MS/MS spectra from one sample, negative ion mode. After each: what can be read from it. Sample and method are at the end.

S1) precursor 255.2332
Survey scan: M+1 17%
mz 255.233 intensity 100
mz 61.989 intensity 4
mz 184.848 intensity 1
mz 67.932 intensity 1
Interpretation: Ion formula C16H31O2-; adduct and structure open. Elutes at 247 s. Collision energy 77.

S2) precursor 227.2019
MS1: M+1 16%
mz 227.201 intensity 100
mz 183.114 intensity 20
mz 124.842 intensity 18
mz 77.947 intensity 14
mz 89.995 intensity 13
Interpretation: Ion formula C14H27O2-; adduct and structure open. Elutes at 247 s. Collision energy 77.

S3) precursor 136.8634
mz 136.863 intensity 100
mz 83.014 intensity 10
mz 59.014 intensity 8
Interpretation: Likely inorganic or metal-containing ion. A better scan would help confirm this. Estimated probability 0.78. The spectrum may be mixed. Elutes at 247 s. Collision energy 77.

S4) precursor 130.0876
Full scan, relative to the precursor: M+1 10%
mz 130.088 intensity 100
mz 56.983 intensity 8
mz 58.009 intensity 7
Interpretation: Ion formula C6H12NO2-; adduct and structure open. A better scan would help confirm this. Elutes at 247 s. Collision energy 77.

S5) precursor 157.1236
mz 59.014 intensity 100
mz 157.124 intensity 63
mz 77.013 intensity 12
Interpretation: Ion C9H17O2-, likely [M-H]- of C9H18O2; structure open. A better scan would help confirm this. Estimated probability 0.79. The spectrum may be mixed. Elutes at 248 s. Collision energy 77.
Chance of each structure for C9H18O2 [M-H]-: Heptyl acetate, CCCCCCCOC(C)=O (26%) | something else (74%)

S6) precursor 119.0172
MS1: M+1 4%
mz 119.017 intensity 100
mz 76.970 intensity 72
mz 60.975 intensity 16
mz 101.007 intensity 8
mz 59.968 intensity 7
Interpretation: Mass differences fit H2O to 101.007, C3H6 to 76.970. Best ion formula, uncertain: C4H7O2S-. Likely class: Sulfonyls. Estimated probability 0.51. Elutes at 248 s. Collision energy 77.

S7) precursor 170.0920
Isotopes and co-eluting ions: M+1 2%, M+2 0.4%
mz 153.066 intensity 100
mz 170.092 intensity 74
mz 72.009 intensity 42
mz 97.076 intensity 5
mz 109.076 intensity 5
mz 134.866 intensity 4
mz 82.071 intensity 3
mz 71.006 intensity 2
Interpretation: Mass differences fit NH3 to 153.066. No confident formula. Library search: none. Elutes at 249 s. Collision energy 77.

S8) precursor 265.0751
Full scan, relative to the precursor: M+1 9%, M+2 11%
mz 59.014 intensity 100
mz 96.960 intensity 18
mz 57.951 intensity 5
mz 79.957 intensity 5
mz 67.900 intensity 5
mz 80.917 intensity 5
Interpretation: Ion C10H17O6S-, likely [M-H]- of C10H18O6S; structure open. A better scan would help confirm this. Estimated probability 0.71. Elutes at 250 s. Collision energy 77.

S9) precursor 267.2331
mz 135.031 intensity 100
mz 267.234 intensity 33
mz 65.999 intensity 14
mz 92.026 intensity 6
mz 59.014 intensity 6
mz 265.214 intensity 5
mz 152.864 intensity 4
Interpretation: Best ion formula, uncertain: C17H31O2-. A better scan would help confirm this. Some main peaks are unassigned, so the spectrum may be mixed. The spectrum may be mixed. Elutes at 251 s. Collision energy 77.

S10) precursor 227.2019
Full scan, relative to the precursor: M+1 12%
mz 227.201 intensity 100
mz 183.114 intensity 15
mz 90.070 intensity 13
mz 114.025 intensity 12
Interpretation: Ion formula C14H27O2-; adduct and structure open. Elutes at 251 s. Collision energy 77.

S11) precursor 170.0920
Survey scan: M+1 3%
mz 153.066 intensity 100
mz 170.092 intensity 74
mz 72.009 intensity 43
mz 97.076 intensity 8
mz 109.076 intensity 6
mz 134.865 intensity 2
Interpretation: Mass differences fit NH3 to 153.066. No confident formula. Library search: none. Elutes at 252 s. Collision energy 77.

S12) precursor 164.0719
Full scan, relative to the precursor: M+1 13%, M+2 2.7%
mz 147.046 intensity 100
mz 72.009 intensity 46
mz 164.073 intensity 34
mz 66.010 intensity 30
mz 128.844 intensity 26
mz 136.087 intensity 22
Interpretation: Mass differences fit NH3 to 147.046. Fragment formulas: 147.046 C9H7O2-, 72.009 C2H2NO2-. Tentatively Phenylalanine, NC(Cc1ccccc1)C(=O)O or a related isomer (C9H11NO2, [M-H]-). Estimated probability 0.52. Elutes at 252 s. Collision energy 77.
Chance of each structure for C9H11NO2 [M-H]-: Phenylalanine, NC(Cc1ccccc1)C(=O)O (48%) | something else (52%)

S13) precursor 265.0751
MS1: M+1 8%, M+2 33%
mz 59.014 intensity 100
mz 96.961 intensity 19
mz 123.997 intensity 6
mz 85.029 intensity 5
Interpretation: Ion C10H17O6S-, likely [M-H]- of C10H18O6S; structure open. A better scan would help confirm this. Estimated probability 0.77. Elutes at 253 s. Collision energy 77.

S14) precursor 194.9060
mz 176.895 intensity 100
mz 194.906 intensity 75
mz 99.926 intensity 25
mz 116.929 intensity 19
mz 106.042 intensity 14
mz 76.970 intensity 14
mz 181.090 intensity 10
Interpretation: Likely inorganic or metal-containing ion. Estimated probability 0.80. Elutes at 253 s. Collision energy 77.

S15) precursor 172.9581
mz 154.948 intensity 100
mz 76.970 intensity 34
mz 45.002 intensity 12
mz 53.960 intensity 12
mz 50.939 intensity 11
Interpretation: Mass differences fit H2O to 154.948. Ion formula C2H5O5S2-; adduct and structure open. A better scan would help confirm this. Estimated probability 0.92. The spectrum may be mixed. Elutes at 253 s. Collision energy 77.

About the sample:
Mass spectrometer: Thermo Orbitrap Exploris 240
Run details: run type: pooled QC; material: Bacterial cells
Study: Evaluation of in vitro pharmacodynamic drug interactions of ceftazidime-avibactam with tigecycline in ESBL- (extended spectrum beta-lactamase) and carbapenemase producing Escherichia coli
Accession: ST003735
